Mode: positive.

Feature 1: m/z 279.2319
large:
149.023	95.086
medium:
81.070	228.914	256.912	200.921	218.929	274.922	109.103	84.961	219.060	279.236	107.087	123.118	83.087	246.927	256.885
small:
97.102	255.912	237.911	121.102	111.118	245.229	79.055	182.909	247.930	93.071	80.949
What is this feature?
Ion formula C18H31O2+; adduct and structure open. This scan alone may not settle the call. Some main peaks are unassigned, so the spectrum may be mixed. It comes off at 8.7 min.

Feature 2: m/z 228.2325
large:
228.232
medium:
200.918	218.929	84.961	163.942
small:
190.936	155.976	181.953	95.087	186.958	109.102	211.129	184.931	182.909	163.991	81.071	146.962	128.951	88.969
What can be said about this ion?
Likely inorganic or metal-containing ion. This scan alone may not settle the call. Estimated probability 0.78. It comes off at 8.7 min.

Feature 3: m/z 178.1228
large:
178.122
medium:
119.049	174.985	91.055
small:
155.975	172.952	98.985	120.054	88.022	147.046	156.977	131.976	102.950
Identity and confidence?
Tentative composition C11H16NO+. Estimated probability 0.87. It comes off at 8.8 min.
Annotated peaks: 91.055: C7H7+ | 119.049: C8H7O+ | 178.122: C11H16NO+ precursor

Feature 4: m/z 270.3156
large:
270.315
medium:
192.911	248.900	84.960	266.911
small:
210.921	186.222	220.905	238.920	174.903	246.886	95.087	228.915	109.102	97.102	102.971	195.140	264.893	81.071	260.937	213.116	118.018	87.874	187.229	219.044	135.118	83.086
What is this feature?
Tentative composition C18H40N+. The call may need more than this one scan. It comes off at 8.8 min.

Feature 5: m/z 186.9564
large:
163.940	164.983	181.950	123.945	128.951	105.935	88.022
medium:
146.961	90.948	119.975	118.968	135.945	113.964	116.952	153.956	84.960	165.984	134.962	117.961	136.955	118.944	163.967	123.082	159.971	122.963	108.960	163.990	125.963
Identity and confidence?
Likely inorganic or metal-containing ion. Estimated probability 0.80. It comes off at 8.8 min.

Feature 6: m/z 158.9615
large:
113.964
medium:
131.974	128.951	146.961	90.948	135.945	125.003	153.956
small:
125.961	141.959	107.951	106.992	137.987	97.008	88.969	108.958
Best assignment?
Likely inorganic or metal-containing ion. Estimated probability 0.80. It comes off at 8.8 min.

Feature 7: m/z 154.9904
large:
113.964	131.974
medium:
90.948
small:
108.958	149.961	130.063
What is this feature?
Likely inorganic or metal-containing ion. Estimated probability 0.80. It comes off at 8.8 min.

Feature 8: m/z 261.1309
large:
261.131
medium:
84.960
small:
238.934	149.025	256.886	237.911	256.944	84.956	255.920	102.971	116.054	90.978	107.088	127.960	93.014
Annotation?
Ion formula C10H22NaO6+; adduct and structure open. This ion alone may not settle the call. It comes off at 8.8 min.

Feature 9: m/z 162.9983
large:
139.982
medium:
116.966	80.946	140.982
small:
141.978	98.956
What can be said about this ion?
Likely inorganic or metal-containing ion. Estimated probability 0.80. It comes off at 8.8 min.

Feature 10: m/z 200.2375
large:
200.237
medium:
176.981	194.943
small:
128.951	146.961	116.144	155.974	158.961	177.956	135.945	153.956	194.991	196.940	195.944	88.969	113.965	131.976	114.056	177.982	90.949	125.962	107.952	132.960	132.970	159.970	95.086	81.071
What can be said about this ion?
Likely inorganic or metal-containing ion. Estimated probability 0.80. It comes off at 8.8 min.

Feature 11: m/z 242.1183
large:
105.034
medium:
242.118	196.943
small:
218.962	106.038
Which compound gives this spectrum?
Candidate ion formulas, none certain: C15H16NO2+ (score 0.29, explains 33%). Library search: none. It comes off at 8.8 min.

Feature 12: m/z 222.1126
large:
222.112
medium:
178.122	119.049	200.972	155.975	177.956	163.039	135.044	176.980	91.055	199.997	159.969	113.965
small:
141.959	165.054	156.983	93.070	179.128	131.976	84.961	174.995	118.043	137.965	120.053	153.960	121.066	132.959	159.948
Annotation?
Ion formula C12H16NO3+; adduct and structure open. It comes off at 8.8 min.

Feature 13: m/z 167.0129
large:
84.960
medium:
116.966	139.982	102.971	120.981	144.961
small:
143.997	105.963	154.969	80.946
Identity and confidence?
Likely inorganic or metal-containing ion. Estimated probability 0.80. It comes off at 8.8 min.

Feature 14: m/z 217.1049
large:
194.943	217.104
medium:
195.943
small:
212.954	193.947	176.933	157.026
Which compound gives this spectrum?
Likely inorganic or metal-containing ion. Estimated probability 0.80. It comes off at 8.8 min.

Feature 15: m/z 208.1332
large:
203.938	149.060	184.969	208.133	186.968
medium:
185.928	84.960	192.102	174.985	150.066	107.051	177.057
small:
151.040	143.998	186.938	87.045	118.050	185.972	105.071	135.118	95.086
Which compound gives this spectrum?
Tentative composition C12H18NO2+. Some main peaks are unassigned, so the spectrum may be mixed. It comes off at 8.8 min.

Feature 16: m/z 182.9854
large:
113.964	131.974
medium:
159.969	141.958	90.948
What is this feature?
Likely inorganic or metal-containing ion. Estimated probability 0.80. It comes off at 8.8 min.

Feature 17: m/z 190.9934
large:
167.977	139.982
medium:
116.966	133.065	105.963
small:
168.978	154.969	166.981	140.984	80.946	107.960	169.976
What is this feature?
Likely inorganic or metal-containing ion. Estimated probability 0.80. It comes off at 8.8 min.

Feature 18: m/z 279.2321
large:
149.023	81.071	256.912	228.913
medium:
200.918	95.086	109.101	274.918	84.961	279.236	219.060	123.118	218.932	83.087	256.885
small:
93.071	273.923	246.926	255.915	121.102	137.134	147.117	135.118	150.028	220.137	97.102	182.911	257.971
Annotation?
Ion formula C18H31O2+; adduct and structure open. This scan alone may not settle the call. Some main peaks are unassigned, so the spectrum may be mixed. It comes off at 8.8 min.

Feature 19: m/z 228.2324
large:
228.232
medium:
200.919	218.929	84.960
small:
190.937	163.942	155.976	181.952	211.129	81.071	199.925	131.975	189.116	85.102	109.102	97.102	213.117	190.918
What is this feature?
Likely inorganic or metal-containing ion. Estimated probability 0.80. It comes off at 8.8 min.

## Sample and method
Organism: Homo sapiens
Instrument: Q Exactive
Preparation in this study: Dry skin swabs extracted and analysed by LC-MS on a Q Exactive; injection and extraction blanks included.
Run details: material: skin swab, left hip (dry swab); time: 0 days since placement; clinical group: pre rupture
Study: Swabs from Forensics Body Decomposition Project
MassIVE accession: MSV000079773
